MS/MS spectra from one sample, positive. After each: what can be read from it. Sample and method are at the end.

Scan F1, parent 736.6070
736.6092,189 = C44H82NO7+ precursor; 692.4503,56; 674.4738,220; 593.0768,213; 557.4132,120; 510.9345,41; 502.3931,54; 501.3943,362; 500.3914,999 = C28H54NO6+; 498.3779,70 = C28H52NO6+; 489.3551,70; 486.4010,80; 482.3819,102 = C28H52NO5+; 474.3810,125 = C26H52NO6+; 472.3550,147; 455.3547,78; 454.3514,164 = C26H48NO5+; 435.3227,141; 427.2408,43; 277.1430,194 = C16H21O4+; 236.1481,320 = C10H22NO5+; 184.0708,137; 144.0989,141; 128.0706,114; 109.1008,288 = C8H13+; 95.0848,558 = C7H11+; 58.0676,91
-> Ion formula probably C44H82NO7+. This scan alone may not settle the call. Estimated probability 0.77. tR 679 s.

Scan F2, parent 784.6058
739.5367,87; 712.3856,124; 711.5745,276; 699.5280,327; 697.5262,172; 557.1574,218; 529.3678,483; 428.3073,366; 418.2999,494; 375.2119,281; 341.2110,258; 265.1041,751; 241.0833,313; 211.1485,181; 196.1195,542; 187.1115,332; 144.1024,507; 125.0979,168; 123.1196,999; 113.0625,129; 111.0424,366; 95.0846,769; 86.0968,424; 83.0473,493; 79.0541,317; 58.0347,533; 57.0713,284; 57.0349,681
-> Fragments with one fitting formula: 144.1024 C7H14NO2+, 95.0846 C7H11+, 86.0968 C5H12N+, 79.0541 C6H7+. Often a marker: 86.0968 (leucine or isoleucine immonium); isomers are possible. No confident formula. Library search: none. tR 681 s.

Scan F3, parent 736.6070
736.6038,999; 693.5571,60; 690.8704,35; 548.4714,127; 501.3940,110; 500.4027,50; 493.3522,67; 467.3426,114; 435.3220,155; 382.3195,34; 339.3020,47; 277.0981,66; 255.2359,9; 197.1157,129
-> Ion formula probably C44H82NO7+. This scan alone may not settle the call. tR 678 s.

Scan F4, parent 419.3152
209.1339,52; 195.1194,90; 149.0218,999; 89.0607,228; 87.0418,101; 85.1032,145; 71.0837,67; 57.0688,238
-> Composition C26H43O4+; not identified further. This scan alone may not settle the call. Much of the strong signal is not assigned to this ion. tR 678 s.

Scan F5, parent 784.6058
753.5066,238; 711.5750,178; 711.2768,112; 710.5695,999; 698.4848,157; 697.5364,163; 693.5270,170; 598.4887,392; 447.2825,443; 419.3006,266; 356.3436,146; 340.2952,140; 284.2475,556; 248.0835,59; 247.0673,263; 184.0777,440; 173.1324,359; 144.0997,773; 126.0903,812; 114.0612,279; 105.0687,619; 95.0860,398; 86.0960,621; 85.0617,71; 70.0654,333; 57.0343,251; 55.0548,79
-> Fragments with one fitting formula: 173.1324 C13H17+, 95.0860 C7H11+, 86.0960 C5H12N+, 70.0654 C4H8N+, 57.0343 C3H5O+, 55.0548 C4H7+. Often a marker: 86.0960 (leucine or isoleucine immonium), 70.0654 (proline immonium); isomers are possible. No confident formula. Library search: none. tR 680 s.

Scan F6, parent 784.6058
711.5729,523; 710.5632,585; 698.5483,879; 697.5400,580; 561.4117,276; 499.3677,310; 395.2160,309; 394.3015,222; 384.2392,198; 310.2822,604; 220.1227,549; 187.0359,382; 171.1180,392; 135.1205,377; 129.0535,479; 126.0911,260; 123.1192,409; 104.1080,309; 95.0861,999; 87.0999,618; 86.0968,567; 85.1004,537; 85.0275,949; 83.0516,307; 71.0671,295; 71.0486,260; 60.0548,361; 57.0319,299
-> Fragments with one fitting formula: 95.0861 C7H11+, 86.0968 C5H12N+, 85.1004 C6H13+, 85.0275 C4H5O2+. Often a marker: 86.0968 (leucine or isoleucine immonium); isomers are possible. No confident formula. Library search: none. tR 684 s.

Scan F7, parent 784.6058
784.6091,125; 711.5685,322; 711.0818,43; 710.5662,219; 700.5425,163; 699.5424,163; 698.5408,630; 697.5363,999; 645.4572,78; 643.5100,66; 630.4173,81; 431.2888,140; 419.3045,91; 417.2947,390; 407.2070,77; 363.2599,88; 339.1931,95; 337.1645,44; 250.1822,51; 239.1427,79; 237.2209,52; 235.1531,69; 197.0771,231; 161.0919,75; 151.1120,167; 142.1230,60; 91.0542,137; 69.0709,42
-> Fragments with one fitting formula: 161.0919 C6H13N2O3+, 151.1120 C10H15O+, 142.1230 C8H16NO+, 91.0542 C7H7+. No confident formula. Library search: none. tR 684 s.

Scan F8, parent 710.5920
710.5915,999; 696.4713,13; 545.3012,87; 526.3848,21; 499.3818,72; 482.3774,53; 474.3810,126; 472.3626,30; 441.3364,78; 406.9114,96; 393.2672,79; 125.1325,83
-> Ion formula probably C42H80NO7+. tR 678 s.

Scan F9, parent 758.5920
684.5499,99 = C41H75NNaO5+ (C3H6O2 lost); 537.6182,83; 498.3734,132 = C26H53NNaO6+; 367.2808,119 = C20H40NaO4+; 359.1453,144; 333.1853,196 = C23H25O2+; 236.1474,999; 203.1437,138 = C14H19O+; 157.0833,103 = C6H14NaO3+; 117.0351,131; 113.0579,49 = C4H10NaO2+; 109.1027,134; 107.0849,86 = C8H11+; 93.0313,175 = C4H6NaO+; 91.0531,141; 87.0430,172 = C4H7O2+; 85.0277,203 = C4H5O2+; 79.0539,107 = C6H7+; 69.0689,81 = C5H9+; 59.0715,147; 58.0652,223 = C3H8N+; 55.0163,106 = CH4NaO+
-> Ion formula probably C44H81NNaO7+. This ion alone may not settle the call. Estimated probability 0.64. tR 684 s.

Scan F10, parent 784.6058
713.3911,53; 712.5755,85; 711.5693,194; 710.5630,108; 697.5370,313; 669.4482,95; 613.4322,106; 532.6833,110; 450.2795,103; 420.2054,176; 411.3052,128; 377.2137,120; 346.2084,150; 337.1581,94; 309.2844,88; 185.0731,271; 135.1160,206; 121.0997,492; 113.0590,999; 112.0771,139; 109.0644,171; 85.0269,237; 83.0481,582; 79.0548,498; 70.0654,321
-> Fragments with one fitting formula: 135.1160 C10H15+, 79.0548 C6H7+, 70.0654 C4H8N+. Often a marker: 70.0654 (proline immonium); isomers are possible. No confident formula. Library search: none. tR 679 s.

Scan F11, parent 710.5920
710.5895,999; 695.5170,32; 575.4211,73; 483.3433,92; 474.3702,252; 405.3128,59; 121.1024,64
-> Ion formula probably C42H80NO7+. This scan alone may not settle the call. tR 681 s.

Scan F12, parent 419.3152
190.8144,91; 149.0221,584; 87.0414,127; 71.0846,999 = C5H11+
-> Ion formula probably C26H43O4+. Class: Benzene and substituted derivatives. Estimated probability 0.89. tR 678 s.
Ranked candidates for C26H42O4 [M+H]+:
0.26 Diisononyl phthalate, CC(C)CCCCCCOC(=O)c1ccccc1C(=O)OCCCCCCC(C)C
0.03 Octyl decyl phthalate, CCCCCCCCCCOC(=O)c1ccccc1C(=O)OCCCCCCCC
0.71 other

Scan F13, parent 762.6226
500.3861,44; 498.3750,52; 480.3716,54; 438.3914,49 = C27H52NO3+; 318.2429,45 = C20H32NO2+; 239.2370,41 = C16H31O+; 237.1526,196; 236.1488,999 = C10H22NO5+; 144.0987,55; 136.9646,74; 87.0435,75 = C4H7O2+; 79.0535,68 = C6H7+; 69.0688,75; 59.0734,142; 57.0332,45 = C3H5O+; 55.0551,48 = C4H7+
-> Ion formula probably C46H84NO7+. Estimated probability 0.54. tR 681 s.

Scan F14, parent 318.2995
318.3019,999 = C18H40NO3+ precursor; 256.2622,493 = C16H34NO+ (C2H6O2 lost); 88.0753,112 = C4H10NO+; 74.0587,46
-> Likely formula C18H39NO3 ([M+H]+, ion C18H40NO3+). Class: Organonitrogen compounds. Estimated probability 0.73. tR 683 s.

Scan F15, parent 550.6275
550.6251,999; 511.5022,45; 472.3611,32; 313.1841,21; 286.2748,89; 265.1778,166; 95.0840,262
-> Ion formula probably C38H80N+. tR 682 s.

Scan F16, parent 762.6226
676.5326,87; 500.3754,44; 498.3772,100 = C28H52NO6+; 481.3647,152; 480.3693,43 = C28H50NO5+; 285.1823,52; 237.1501,97; 236.1492,999 = C10H22NO5+; 200.1242,56; 162.1114,70 = C7H16NO3+; 151.0759,40 = C9H11O2+; 144.0995,184; 113.0581,52; 102.0553,76 = C4H8NO2+; 93.0692,69 = C7H9+; 91.0542,47 = C7H7+; 84.0792,91; 81.0697,200 = C6H9+; 68.0575,53; 60.0798,99 = C3H10N+; 58.0642,203 = C3H8N+; 57.0702,60 = C4H9+; 55.0530,60
-> Ion formula probably C46H84NO7+. Estimated probability 0.58. tR 680 s.

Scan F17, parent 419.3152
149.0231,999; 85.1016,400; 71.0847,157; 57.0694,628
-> Candidate ion formulas, none certain: C26H43O4+, score 0.89. If right, neutral C26H42O4, [M+H]+. Under C26H43O4+: fragment formulas: 149.0231 C8H5O3+, 85.1016 C6H13+, 71.0847 C5H11+, 57.0694 C4H9+. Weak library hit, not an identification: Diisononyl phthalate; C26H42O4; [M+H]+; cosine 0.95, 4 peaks. tR 676 s.

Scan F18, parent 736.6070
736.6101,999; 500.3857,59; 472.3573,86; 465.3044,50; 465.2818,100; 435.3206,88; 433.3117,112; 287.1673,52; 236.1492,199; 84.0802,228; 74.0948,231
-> Ion formula probably C44H82NO7+. This scan alone may not settle the call. tR 680 s.

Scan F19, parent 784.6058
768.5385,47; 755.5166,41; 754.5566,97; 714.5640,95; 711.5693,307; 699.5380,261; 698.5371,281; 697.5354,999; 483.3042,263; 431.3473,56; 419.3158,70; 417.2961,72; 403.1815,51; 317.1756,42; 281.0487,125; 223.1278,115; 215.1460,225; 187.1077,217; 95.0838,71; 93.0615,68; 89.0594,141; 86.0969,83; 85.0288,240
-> Fragments with one fitting formula: 89.0594 C4H9O2+, 86.0969 C5H12N+, 85.0288 C4H5O2+. No confident formula. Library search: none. tR 679 s.

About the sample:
Source: Tunicata
Mass spectrometer: 6545 Q-TOF LC/MS
Preparation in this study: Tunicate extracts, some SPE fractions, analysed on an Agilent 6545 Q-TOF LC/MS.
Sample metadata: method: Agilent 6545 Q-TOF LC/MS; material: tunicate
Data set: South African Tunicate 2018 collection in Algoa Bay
